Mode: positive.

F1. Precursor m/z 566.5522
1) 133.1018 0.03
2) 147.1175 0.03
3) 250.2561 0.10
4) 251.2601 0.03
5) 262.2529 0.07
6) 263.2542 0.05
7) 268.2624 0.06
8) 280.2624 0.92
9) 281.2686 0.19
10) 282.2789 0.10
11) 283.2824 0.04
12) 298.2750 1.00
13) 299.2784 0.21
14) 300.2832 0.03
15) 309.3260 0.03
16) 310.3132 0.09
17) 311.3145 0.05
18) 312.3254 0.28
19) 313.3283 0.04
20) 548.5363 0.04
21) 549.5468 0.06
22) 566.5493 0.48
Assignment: Tentative formulas, best first: C36H72NO3+, score 0.69. The first would be C36H71NO3 as [M+H]+. Assuming C36H72NO3+: fragment formulas: 312.3254 C20H42NO+, 298.2750 C18H36NO2+, 282.2789 C18H36NO+, 280.2624 C18H34NO+, 268.2624 C17H34NO+, 262.2529 C18H32N+. Elutes at 598 s.

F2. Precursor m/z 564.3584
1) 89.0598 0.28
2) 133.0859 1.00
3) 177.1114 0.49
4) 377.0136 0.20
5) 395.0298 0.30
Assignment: [M+NH4]+ of C24H50O13, probably dodecaethylene glycol, OCCOCCOCCOCCOCCOCCOCCOCCOCCOCCOCCOCCO. Likely class: Organooxygen compounds. Elutes at 231 s.
Assigned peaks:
89.0598 = C4H9O2+ (piece *CCOCCO)
133.0859 = C6H13O3+ (piece *CCOCCOCCO)
177.1114 = C8H17O4+ (piece *CCOCCOCCOCCO)
Structure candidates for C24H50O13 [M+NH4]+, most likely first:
dodecaethylene glycol, OCCOCCOCCOCCOCCOCCOCCOCCOCCOCCOCCOCCO: 0.77
COC(COCCOCCOCCOCCOCCOCCOCCOCCOCCOCCO)OC: 0.06
OCCOCCOCCOCCOCCOCCCCOCCOCCOCCOCCOCCOO: 0.05
none of these: 0.12

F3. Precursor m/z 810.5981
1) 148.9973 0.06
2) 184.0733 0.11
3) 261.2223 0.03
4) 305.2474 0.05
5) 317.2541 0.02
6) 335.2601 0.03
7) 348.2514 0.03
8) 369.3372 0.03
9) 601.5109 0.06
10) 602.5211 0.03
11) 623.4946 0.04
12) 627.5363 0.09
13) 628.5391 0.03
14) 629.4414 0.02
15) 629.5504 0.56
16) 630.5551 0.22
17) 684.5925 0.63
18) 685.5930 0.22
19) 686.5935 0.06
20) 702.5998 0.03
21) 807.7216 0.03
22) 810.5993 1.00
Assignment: Tentative composition C44H86NNaO8P+. This scan alone may not settle the call. Elutes at 615 s.
Assigned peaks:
148.9973 = C2H7NaO4P+
261.2223 = C18H29O+
305.2474 = C20H33O2+
348.2514 = C19H35NNaO3+
369.3372 = C23H45O3+
627.5363 = C41H71O4+
684.5925 = C42H79NNaO4+
702.5998 = C42H81NNaO5+
810.5993 = precursor

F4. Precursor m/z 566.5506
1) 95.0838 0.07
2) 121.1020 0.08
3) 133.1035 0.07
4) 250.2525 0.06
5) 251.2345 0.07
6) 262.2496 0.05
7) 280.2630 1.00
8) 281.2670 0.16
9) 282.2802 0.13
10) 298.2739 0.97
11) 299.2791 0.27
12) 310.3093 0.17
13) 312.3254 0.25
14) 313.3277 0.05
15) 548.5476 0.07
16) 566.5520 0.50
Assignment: Tentative composition C36H72NO3+. The call may need more than this one scan. Elutes at 566 s.
Assigned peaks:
121.1020 = C9H13+
250.2525 = C17H32N+
280.2630 = C18H34NO+
282.2802 = C18H36NO+
298.2739 = C18H36NO2+
310.3093 = C20H40NO+
312.3254 = C20H42NO+
566.5520 = precursor

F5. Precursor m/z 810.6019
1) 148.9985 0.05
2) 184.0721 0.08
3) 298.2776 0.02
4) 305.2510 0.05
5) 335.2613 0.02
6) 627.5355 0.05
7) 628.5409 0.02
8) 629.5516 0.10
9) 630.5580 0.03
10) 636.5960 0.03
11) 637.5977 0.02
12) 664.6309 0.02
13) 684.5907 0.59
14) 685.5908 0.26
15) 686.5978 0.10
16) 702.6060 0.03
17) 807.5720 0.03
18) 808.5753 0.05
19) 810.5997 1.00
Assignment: Probably PC 38:4, C46H84NO8P, as [M+H]+. Elutes at 552 s.
Assigned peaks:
184.0721 = C9H12O4+•
627.5355 = C41H71O4+
629.5516 = C41H73O4+
684.5907 = C44H78NO4+
685.5908 = C41H82O5P+
810.5997 = precursor

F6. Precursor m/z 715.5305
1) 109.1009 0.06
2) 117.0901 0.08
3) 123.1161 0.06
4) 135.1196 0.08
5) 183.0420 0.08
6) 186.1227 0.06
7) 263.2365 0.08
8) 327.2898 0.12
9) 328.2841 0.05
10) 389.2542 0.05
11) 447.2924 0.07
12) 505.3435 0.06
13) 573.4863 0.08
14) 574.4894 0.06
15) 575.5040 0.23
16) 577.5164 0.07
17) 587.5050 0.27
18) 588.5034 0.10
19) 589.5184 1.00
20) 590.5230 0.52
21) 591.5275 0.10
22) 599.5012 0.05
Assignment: Ion C40H76O8P+, likely [M+H]+ of C40H75O8P; structure open. Likely class: Glycerophospholipids. Elutes at 584 s.
Assigned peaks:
109.1009 = C8H13+
117.0901 = C6H13O2+
123.1161 = C9H15+
183.0420 = C5H12O5P+
263.2365 = C18H31O+
327.2898 = C20H39O3+
573.4863 = C37H65O4+
575.5040 = C37H67O4+
587.5050 = C38H67O4+
589.5184 = C38H69O4+
599.5012 = C39H67O4+
Structure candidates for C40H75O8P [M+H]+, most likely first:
CCCCCC=CCC=CCCCCCCCC(=O)OC(COC(=O)CCCCCCCCCCCCCCCC)COP(=O)(O)OCC: 0.30
CCCCCCC=CCC=CCCCCCCCC(=O)OC(COC(=O)CCCCCCCCCCCCCCC)COP(=O)(O)OCC: 0.06
none of these: 0.64

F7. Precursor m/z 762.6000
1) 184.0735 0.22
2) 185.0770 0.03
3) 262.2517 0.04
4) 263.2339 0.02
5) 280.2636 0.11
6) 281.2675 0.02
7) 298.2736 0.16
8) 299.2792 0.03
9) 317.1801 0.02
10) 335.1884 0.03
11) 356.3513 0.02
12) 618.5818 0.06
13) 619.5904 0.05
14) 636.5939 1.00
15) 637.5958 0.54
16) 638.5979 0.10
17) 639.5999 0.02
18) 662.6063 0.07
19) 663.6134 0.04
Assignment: Tentative composition C42H85NO8P+. The call may need more than this one scan. Elutes at 499 s.
Assigned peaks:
184.0735 = C5H15NO4P+
262.2517 = C18H32N+
280.2636 = C18H34NO+
298.2736 = C18H36NO2+
618.5818 = C40H76NO3+
636.5939 = C40H78NO4+
662.6063 = C42H80NO4+

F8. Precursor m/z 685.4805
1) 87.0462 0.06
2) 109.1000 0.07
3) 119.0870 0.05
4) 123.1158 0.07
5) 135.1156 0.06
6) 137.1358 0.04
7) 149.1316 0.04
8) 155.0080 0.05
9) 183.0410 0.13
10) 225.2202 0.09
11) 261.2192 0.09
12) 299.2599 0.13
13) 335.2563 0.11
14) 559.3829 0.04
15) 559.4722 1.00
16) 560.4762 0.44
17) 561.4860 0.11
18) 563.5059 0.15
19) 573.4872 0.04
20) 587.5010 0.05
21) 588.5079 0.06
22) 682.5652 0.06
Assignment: Likely CCC=CCC=CCC=CCCCCCCCC(=O)OC(COC(=O)CCCCCCCCCCCCCCC)COP(=O)(O)OC or a close isomer (C38H69O8P, [M+H]+). This scan alone may not settle the call. Elutes at 600 s.
Assigned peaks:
149.1316 = C11H17+
183.0410 = C5H12O5P+
225.2202 = C15H29O+
559.4722 = C36H63O4+
561.4860 = C36H65O4+
573.4872 = C37H65O4+
587.5010 = C38H67O4+
Structure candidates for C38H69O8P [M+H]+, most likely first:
CCC=CCC=CCC=CCCCCCCCC(=O)OC(COC(=O)CCCCCCCCCCCCCCC)COP(=O)(O)OC: 0.43
none of these: 0.57

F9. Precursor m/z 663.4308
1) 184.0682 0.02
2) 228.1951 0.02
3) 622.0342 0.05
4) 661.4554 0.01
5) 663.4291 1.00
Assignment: Tentative composition C32H64NaO12+. This ion alone may not settle the call. Elutes at 452 s.

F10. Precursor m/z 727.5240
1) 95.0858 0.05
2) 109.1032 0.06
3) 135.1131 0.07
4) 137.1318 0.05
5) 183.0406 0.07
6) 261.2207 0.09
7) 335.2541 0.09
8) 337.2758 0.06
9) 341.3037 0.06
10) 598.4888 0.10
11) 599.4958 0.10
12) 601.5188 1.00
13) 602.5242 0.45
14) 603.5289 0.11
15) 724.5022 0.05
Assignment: Tentatively CCCCCC=CCC=CCCCCCCCC(=O)OC(COC(=O)CCCCCCCC=CCCCCCCCC)COP(=O)(O)OCC or a related isomer (C41H75O8P, [M+H]+). Elutes at 432 s.
Assigned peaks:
95.0858 = C7H11+
137.1318 = C10H17+
261.2207 = C18H29O+
341.3037 = C21H41O3+
601.5188 = C39H69O4+
Structure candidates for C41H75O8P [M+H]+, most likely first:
CCCCCC=CCC=CCCCCCCCC(=O)OC(COC(=O)CCCCCCCC=CCCCCCCCC)COP(=O)(O)OCC: 0.58
CCCCCC=CCC=CCCCCCCCCCC(=O)OC(COC(=O)CCCCCCCC=CCCCCCC)COP(=O)(O)OCC: 0.04
none of these: 0.38

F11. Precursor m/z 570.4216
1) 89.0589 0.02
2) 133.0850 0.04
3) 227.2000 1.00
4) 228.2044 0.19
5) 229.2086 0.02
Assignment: Likely CCCCCCCCCCCC(=O)OCCOCCOCCOCCOCCOCCOCCOCCO or a close isomer (C28H56O10, [M+NH4]+). Likely class: Fatty Acyls. Elutes at 453 s.
Assigned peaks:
133.0850 = C6H13O3+
227.2000 = C14H27O2+
Structure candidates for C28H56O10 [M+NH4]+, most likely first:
CCCCCCCCCCCC(=O)OCCOCCOCCOCCOCCOCCOCCOCCO: 0.76
none of these: 0.24

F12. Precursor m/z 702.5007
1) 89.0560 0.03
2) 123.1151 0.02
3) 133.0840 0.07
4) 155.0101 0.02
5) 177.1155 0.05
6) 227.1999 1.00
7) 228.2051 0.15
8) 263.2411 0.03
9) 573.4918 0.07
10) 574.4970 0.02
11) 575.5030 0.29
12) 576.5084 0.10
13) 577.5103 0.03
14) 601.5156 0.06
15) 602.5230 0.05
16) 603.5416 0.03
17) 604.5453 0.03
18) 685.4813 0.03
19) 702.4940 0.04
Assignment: Tentative composition C34H72NO13+. The call may need more than this one scan. Elutes at 451 s.
Assigned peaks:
227.1999 = C14H27O2+
702.4940 = precursor

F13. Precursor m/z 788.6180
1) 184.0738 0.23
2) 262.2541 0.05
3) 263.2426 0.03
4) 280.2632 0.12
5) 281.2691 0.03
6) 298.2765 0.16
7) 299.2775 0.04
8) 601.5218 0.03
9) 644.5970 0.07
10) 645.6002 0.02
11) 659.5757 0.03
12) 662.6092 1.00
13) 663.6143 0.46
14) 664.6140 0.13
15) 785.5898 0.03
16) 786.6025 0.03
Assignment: A weak lead: PC 36:1, C44H86NO8P, [M+H]+. Elutes at 496 s.
Assigned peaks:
184.0738 = C5H15NO4P+
280.2632 = C18H34NO+
644.5970 = C42H78NO3+
662.6092 = C42H80NO4+

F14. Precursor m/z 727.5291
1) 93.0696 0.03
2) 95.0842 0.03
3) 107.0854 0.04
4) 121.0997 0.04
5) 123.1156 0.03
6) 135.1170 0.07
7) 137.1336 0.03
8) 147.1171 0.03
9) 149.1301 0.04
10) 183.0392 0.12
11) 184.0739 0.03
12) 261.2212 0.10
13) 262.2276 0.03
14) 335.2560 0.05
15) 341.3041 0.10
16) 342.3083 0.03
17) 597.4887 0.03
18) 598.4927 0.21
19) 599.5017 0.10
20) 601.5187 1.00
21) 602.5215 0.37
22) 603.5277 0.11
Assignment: Ion C41H76O8P+, likely [M+H]+ of C41H75O8P; structure open. Elutes at 502 s.
Assigned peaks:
135.1170 = C10H15+
261.2212 = C18H29O+
341.3041 = C21H41O3+
599.5017 = C39H67O4+
601.5187 = C39H69O4+
Structure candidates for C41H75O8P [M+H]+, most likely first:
CCC=CCC=CCC=CCCCCCCCC(=O)OC(COC(=O)CCCCCCCCCCCCCCCCC)COP(=O)(O)OCC: 0.30
CCCCCC=CCC=CCCCCCCCCCC(=O)OC(COC(=O)CCCCCCCC=CCCCCCC)COP(=O)(O)OCC: 0.05
none of these: 0.65

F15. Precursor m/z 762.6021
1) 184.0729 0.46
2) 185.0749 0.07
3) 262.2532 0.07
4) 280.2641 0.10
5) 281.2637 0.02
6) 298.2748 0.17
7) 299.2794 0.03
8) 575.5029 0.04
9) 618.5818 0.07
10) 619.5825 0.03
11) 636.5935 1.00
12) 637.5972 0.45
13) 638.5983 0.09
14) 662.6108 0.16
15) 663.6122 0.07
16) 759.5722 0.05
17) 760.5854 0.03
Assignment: Tentative composition C42H85NO8P+. The call may need more than this one scan. Elutes at 564 s.
Assigned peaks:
184.0729 = C5H15NO4P+
262.2532 = C18H32N+
280.2641 = C18H34NO+
298.2748 = C18H36NO2+
618.5818 = C40H76NO3+
636.5935 = C40H78NO4+

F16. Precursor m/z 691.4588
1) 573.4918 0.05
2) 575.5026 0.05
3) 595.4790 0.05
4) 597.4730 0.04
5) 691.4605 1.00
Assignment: Tentative composition C34H68NaO12+. This ion alone may not settle the call. Elutes at 493 s.

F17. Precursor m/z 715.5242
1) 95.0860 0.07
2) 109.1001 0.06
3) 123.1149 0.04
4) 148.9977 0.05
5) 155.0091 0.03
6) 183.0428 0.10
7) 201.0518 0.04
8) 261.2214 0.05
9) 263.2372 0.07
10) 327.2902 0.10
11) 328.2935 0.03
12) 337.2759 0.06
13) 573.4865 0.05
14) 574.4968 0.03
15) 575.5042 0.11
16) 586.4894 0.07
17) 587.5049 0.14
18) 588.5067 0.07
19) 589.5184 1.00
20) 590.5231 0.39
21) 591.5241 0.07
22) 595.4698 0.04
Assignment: Ion C40H76O8P+, likely [M+H]+ of C40H75O8P; structure open. Likely class: Glycerophospholipids. Elutes at 606 s.
Assigned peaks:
95.0860 = C7H11+
261.2214 = C18H29O+
263.2372 = C18H31O+
327.2902 = C20H39O3+
573.4865 = C37H65O4+
575.5042 = C37H67O4+
587.5049 = C38H67O4+
589.5184 = C38H69O4+
Structure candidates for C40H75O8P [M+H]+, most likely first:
CCCCCC=CCC=CCCCCCCCC(=O)OC(COC(=O)CCCCCCCCCCCCCCCC)COP(=O)(O)OCC: 0.30
CCCCCCC=CCC=CCCCCCCCC(=O)OC(COC(=O)CCCCCCCCCCCCCCC)COP(=O)(O)OCC: 0.06
none of these: 0.64

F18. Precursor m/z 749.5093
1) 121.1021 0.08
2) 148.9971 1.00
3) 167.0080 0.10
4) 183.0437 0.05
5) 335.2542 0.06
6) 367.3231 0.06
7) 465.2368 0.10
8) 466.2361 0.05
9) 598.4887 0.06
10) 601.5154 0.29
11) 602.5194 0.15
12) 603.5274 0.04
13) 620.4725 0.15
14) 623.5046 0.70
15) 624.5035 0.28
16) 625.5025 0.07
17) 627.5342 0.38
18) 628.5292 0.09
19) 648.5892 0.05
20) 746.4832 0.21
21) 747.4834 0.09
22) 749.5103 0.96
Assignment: Ion C41H75NaO8P+, likely [M+Na]+ of C41H75O8P; structure open. Likely class: Glycerophospholipids. Elutes at 534 s.
Assigned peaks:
121.1021 = C9H13+
148.9971 = C2H7NaO4P+
167.0080 = C2H9NaO5P+
183.0437 = C12H7O2+
335.2542 = C19H36NaO3+
465.2368 = C23H39NaO6P+
601.5154 = C37H70NaO4+
627.5342 = C39H72NaO4+
749.5103 = precursor
Structure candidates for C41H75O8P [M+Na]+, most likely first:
CCC=CCC=CCC=CCCCCCCCC(=O)OC(COC(=O)CCCCCCCCCCCCCCCCC)COP(=O)(O)OCC: 0.30
CCCCCC=CCC=CCC=CCCCCCCC(=O)OC(COC(=O)CCCCCCCCCCCCCCC)COP(=O)(O)OCC: 0.10
none of these: 0.60

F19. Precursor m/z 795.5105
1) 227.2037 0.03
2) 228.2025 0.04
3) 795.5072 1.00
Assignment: Tentative composition C38H76NaO15+. This ion alone may not settle the call. Elutes at 449 s.

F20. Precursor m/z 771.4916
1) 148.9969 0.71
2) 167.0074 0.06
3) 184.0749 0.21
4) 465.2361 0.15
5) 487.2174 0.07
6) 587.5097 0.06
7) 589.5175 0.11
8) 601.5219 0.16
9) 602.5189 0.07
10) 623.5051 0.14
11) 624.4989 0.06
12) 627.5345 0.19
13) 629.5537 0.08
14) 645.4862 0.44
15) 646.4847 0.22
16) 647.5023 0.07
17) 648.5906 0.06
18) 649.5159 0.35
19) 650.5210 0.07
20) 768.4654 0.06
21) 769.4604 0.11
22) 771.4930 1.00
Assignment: Tentative composition C43H73NaO8P+. This ion alone may not settle the call. Elutes at 574 s.
Assigned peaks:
148.9969 = C2H7NaO4P+
167.0074 = C2H9NaO5P+
465.2361 = C23H39NaO6P+
623.5051 = C41H67O4+
647.5023 = C41H68NaO4+
649.5159 = C41H70NaO4+
771.4930 = precursor

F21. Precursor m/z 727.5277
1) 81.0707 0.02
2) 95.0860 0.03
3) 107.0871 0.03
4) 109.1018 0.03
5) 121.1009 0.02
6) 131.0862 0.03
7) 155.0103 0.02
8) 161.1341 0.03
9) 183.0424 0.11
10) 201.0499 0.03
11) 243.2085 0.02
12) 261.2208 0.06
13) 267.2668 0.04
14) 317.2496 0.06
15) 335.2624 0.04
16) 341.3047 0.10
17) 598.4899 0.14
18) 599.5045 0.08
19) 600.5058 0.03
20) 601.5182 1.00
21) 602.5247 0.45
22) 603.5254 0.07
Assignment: Ion C41H76O8P+, likely [M+H]+ of C41H75O8P; structure open. Likely class: Glycerophospholipids. Elutes at 470 s.
Assigned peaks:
183.0424 = C5H12O5P+
261.2208 = C18H29O+
341.3047 = C21H41O3+
599.5045 = C39H67O4+
601.5182 = C39H69O4+
602.5247 = C39H70O4+•
Structure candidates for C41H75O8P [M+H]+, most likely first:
CCC=CCC=CCC=CCCCCCCCC(=O)OC(COC(=O)CCCCCCCCCCCCCCCCC)COP(=O)(O)OCC: 0.30
CCCCCC=CCC=CCCCCCCCCCC(=O)OC(COC(=O)CCCCCCCC=CCCCCCC)COP(=O)(O)OCC: 0.05
none of these: 0.65

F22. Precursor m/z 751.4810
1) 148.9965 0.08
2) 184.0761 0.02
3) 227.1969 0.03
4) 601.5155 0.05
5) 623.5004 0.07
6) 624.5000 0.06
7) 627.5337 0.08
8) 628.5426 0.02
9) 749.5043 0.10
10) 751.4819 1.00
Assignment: Tentative composition C36H72NaO14+. This ion alone may not settle the call. Elutes at 451 s.

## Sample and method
Source given for the study: food metagenome
Acquired on: maXis
Material: food and beverage
Method: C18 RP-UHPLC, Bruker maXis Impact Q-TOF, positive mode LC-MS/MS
Extract: ethanol
Title: Global Foodomics dataset 3500
Repository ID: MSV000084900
